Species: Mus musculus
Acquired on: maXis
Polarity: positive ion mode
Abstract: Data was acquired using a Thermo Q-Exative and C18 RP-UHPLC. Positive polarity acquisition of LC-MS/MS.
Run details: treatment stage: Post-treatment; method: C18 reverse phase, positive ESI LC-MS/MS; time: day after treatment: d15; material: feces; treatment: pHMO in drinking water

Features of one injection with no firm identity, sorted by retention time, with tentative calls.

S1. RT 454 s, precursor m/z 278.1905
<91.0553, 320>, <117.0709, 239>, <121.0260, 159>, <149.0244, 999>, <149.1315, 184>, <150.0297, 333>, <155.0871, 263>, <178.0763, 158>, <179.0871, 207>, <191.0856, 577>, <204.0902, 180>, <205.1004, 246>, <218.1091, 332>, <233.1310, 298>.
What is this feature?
Mass differences fit C2H7N to 233.1310. The ion is C20H24N+.

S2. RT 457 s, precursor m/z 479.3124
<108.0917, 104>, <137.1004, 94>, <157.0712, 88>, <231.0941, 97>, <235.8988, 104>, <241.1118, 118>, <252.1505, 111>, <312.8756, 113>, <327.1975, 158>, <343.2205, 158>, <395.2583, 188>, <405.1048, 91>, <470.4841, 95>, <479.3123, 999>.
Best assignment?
Tentative composition C29H44NaO4+. A better scan would help confirm this.

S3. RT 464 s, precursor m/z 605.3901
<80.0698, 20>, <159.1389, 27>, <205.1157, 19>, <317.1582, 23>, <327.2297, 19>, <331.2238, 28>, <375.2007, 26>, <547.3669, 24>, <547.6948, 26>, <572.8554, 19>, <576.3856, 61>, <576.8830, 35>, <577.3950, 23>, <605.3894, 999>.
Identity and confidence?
Mass differences fit CO to 577.3950. Fragments with one fitting formula: 159.1389 C9H19O2+. Formula: undetermined. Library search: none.

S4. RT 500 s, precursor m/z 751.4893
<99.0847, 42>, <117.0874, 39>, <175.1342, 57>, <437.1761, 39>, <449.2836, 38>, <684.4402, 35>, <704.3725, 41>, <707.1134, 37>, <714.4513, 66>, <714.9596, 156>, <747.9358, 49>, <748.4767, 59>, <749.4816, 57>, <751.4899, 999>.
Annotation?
Formula: undetermined. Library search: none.

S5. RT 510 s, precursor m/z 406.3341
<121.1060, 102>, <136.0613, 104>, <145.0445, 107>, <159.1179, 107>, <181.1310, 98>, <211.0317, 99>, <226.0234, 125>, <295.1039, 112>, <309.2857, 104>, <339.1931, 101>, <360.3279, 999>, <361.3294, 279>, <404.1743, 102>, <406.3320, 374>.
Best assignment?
Mass differences fit CH2O2 to 360.3279. The ion is C25H44NO3+. A better scan would help confirm this.

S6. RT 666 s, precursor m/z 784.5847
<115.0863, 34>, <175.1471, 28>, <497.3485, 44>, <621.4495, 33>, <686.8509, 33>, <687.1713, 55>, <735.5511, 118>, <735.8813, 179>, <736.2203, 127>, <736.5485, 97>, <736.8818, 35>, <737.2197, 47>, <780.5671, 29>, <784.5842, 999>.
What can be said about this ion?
Fragments with one fitting formula: 115.0863 C5H11N2O+. Formula: undetermined. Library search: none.

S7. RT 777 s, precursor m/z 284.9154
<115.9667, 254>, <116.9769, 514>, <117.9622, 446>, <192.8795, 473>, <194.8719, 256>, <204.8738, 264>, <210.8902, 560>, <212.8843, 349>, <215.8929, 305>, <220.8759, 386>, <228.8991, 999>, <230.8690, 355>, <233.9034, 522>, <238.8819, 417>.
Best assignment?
Reads as inorganic or metal-containing ion. A better scan would help confirm this.

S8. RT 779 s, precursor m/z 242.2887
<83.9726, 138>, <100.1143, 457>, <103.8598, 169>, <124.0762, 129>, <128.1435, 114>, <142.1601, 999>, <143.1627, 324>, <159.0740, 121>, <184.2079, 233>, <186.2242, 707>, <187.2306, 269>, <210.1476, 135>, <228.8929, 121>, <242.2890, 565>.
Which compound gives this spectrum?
Formula: undetermined. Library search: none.
